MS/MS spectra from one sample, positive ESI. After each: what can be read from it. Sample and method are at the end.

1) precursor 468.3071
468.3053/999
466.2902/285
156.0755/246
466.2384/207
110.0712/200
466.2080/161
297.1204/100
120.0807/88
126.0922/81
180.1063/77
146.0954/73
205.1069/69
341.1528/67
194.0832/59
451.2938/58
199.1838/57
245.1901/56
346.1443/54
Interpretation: Tentative composition C24H42N3O6+. This scan alone may not settle the call. tR 236 s.

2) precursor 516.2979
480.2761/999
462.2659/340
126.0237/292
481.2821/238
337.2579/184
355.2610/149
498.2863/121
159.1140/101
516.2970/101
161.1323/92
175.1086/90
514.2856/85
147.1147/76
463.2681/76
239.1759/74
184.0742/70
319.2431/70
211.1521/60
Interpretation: Tentatively taurohyocholic acid, CC(CCC(=O)NCCS(=O)(=O)O)C1CCC2C3C(O)C(O)C4CC(O)CCC4(C)C3CCC12C (C26H45NO7S, [M+H]+). Likely class: Steroids and steroid derivatives. (p = 0.54). tR 237 s.
Annotated peaks: 516.2970 precursor; 498.2863 C26H44NO6S+; 480.2761 C26H42NO5S+; 462.2659 C26H40NO4S+; 319.2431 C24H31+; 211.1521 C13H23S+; 161.1323 C12H17+
Chance of each structure for C26H45NO7S [M+H]+: taurohyocholic acid, CC(CCC(=O)NCCS(=O)(=O)O)C1CCC2C3C(O)C(O)C4CC(O)CCC4(C)C3CCC12C, p=0.54; CC(CCC(=O)NCCS(=O)(=O)O)C1CCC2C3CC(O)C4CC(O)CCC4(C)C3CC(O)C12C, p=0.07; CC(CCC(=O)NCCS(=O)(=O)O)C1CCC2C3(O)CCC4CC(O)CCC4(C)C3CC(O)C12C, p=0.05; something else, p=0.34

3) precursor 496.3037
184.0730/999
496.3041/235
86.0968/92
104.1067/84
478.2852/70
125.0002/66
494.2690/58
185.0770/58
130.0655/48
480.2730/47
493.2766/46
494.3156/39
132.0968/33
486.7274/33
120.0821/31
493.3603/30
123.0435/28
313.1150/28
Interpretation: A weak lead: PC 15:0, C23H46NO8P, [M+H]+. (p = 0.58). tR 238 s.
Annotated peaks: 496.3041 precursor; 480.2730 C22H43NO8P+; 184.0730 C5H15NO4P+; 130.0655 C9H8N+; 125.0002 C2H6O4P+; 104.1067 C5H14NO+; 86.0968 C5H12N+

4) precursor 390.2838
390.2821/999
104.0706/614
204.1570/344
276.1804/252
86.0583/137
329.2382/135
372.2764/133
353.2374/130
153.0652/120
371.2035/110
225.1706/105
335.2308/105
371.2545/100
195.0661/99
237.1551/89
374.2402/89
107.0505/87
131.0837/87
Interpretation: By mass alone: 104.0706 C4H10NO2+. No confident formula. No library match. tR 239 s.

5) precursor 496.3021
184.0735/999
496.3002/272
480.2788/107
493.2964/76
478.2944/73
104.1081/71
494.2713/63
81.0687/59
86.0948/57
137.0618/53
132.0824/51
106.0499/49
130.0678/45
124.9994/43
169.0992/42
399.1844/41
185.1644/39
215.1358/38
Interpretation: A weak lead: PC 15:0, C23H46NO8P, [M+H]+. (p = 0.58). tR 239 s.
Annotated peaks: 496.3002 precursor; 478.2944 C23H45NO7P+; 184.0735 C5H15NO4P+; 169.0992 C6H18O3P+; 124.9994 C2H6O4P+; 106.0499 C3H8NO3+

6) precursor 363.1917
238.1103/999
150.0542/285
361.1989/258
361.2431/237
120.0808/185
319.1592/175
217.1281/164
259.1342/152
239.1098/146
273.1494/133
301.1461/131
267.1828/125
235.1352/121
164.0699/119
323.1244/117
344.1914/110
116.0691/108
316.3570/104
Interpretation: By mass alone: 120.0808 C8H10N+. No confident formula. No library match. tR 239 s.

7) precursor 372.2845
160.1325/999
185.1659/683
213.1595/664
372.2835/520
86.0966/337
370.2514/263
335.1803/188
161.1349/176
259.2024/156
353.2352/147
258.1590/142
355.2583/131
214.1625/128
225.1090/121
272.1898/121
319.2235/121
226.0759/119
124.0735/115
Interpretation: Tentative composition C19H38N3O4+. (p = 0.58). tR 239 s.
Annotated peaks: 372.2835 precursor; 355.2583 C19H35N2O4+; 272.1898 C17H24N2O+•; 259.2024 C13H27N2O3+; 213.1595 C11H21N2O2+; 185.1659 C10H21N2O+; 160.1325 C8H18NO2+; 86.0966 C5H12N+

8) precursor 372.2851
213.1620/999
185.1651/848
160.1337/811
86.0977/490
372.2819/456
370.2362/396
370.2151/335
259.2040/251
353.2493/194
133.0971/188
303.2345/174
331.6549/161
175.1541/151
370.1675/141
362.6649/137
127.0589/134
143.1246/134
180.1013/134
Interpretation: By mass alone: 160.1337 C8H18NO2+, 133.0971 C5H13N2O2+. No confident formula. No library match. tR 240 s.

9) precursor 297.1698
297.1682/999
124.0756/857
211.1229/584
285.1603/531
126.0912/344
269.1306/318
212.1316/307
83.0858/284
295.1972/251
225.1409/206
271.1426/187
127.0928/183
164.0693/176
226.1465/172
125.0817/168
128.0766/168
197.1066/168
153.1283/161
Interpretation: By mass alone: 153.1283 C10H17O+, 83.0858 C6H11+. No confident formula. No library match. tR 241 s.

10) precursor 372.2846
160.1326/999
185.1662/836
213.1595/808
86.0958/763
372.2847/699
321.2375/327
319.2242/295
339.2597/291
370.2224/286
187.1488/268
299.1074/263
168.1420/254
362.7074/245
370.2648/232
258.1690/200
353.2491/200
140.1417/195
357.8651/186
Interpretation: By mass alone: 86.0958 C5H12N+. No confident formula. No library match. tR 241 s.

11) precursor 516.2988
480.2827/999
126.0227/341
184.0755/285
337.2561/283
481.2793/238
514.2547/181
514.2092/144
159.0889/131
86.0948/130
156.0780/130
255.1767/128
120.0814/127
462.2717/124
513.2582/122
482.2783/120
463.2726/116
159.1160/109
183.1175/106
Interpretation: Likely formula C26H45NO7S ([M+H]+, ion C26H46NO7S+). tR 241 s.

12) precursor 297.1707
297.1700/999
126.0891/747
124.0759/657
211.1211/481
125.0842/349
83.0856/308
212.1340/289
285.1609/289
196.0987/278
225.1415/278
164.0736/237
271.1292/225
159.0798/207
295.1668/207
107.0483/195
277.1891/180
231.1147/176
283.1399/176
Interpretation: Tentative composition C17H21N4O+. tR 242 s.

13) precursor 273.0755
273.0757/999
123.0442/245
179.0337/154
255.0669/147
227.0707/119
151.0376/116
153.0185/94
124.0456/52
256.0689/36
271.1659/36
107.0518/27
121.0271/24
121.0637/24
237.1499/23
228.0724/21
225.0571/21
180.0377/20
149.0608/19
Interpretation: Composition C15H13O5+; not identified further. This scan alone may not settle the call. (p = 0.98). tR 243 s.
Annotated peaks: 273.0757 precursor; 227.0707 C14H11O3+; 179.0337 C9H7O4+; 153.0185 C7H5O4+; 123.0442 C7H7O2+
Chance of each structure for C15H12O5 [M+H]+: BIDD:ER0071, O=C1c2c(O)cc(O)cc2OCC1c1ccc(O)cc1, p=0.22; something else, p=0.78

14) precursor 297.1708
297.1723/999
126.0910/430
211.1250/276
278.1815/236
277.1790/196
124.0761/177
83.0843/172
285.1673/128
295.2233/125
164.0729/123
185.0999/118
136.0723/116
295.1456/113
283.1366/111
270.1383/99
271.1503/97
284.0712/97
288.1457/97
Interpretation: By mass alone: 124.0761 C7H10NO+. No confident formula. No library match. tR 243 s.

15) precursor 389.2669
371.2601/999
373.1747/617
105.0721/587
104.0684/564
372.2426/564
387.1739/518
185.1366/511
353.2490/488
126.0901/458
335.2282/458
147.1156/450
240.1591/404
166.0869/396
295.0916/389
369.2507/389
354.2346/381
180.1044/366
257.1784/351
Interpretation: Composition C24H37O4+; not identified further. This scan alone may not settle the call. Much of the strong signal is not assigned to this ion. tR 243 s.

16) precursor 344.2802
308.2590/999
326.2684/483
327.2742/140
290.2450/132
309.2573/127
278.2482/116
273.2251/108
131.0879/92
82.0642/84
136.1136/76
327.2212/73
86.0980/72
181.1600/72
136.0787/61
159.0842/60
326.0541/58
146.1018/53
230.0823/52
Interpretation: Composition C19H38NO4+; not identified further. This scan alone may not settle the call. (p = 0.97). tR 244 s.
Annotated peaks: 326.2684 C19H36NO3+; 308.2590 C19H34NO2+; 278.2482 C18H32NO+; 82.0642 C5H8N+

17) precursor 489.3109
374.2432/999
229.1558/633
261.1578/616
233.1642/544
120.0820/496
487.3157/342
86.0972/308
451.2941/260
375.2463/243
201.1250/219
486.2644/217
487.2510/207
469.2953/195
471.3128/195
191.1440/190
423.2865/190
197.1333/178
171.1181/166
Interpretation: By mass alone: 86.0972 C5H12N+. No confident formula. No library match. tR 244 s.

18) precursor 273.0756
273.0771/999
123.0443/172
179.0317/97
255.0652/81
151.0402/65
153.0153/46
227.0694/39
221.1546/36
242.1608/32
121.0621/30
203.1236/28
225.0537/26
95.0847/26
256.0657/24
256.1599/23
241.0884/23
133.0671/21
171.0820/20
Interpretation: Composition C15H13O5+; not identified further. tR 245 s.

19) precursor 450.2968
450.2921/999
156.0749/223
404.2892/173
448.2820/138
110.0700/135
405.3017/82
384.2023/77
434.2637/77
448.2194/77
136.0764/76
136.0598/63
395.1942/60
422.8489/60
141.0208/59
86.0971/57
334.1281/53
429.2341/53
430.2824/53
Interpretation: By mass alone: 136.0764 C8H10NO+, 86.0971 C5H12N+. No confident formula. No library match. tR 245 s.

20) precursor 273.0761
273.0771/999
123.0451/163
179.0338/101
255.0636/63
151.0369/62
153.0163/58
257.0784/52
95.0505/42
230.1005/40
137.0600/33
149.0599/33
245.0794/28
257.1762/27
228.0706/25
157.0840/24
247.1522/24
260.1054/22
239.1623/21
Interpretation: Composition C15H13O5+; not identified further. tR 246 s.

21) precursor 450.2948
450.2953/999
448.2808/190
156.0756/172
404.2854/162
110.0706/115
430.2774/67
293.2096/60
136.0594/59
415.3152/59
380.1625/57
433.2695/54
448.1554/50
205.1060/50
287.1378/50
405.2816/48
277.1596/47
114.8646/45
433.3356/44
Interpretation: Precursor loses NH3 to 433.2695. By mass alone: 110.0706 C5H8N3+. No confident formula. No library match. tR 246 s.

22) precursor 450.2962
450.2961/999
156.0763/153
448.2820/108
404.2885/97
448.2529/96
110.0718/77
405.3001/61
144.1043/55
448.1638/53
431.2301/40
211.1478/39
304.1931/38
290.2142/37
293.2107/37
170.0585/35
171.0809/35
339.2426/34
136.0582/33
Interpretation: By mass alone: 156.0763 C6H10N3O2+. No confident formula. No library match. tR 248 s.

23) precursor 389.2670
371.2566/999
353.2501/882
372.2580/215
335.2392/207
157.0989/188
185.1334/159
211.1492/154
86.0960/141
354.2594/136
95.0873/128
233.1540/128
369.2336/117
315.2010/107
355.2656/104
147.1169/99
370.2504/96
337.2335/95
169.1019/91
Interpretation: Precursor loses H2O to 371.2566. By mass alone: 169.1019 C13H13+, 147.1169 C11H15+, 86.0960 C5H12N+. No confident formula. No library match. tR 249 s.

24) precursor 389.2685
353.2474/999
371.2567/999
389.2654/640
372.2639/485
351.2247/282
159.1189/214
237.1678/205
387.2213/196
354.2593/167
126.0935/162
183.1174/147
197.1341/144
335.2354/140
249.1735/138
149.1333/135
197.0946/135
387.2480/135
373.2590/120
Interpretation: Precursor loses 2 H2O to 353.2474. By mass alone: 149.1333 C11H17+. No confident formula. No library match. tR 251 s.

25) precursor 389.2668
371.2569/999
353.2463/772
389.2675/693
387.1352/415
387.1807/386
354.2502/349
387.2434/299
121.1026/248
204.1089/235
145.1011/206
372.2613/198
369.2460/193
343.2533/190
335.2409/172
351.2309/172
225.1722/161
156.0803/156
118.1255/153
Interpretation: Precursor loses H2O to 371.2569, 2 H2O to 353.2463. By mass alone: 156.0803 C11H10N+, 145.1011 C11H13+. No confident formula. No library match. tR 253 s.

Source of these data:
Organism or sample type: Mus musculus
Instrument: maXis
This injection: time: 2-3 months; strain: FVB; material: feces; health: TGFbrko; antibiotics: none; method: reverse phase C18, ESI positive, maXis Impact HD; extract: ethanol-water (9:1); treatment: normal chow diet
Dataset: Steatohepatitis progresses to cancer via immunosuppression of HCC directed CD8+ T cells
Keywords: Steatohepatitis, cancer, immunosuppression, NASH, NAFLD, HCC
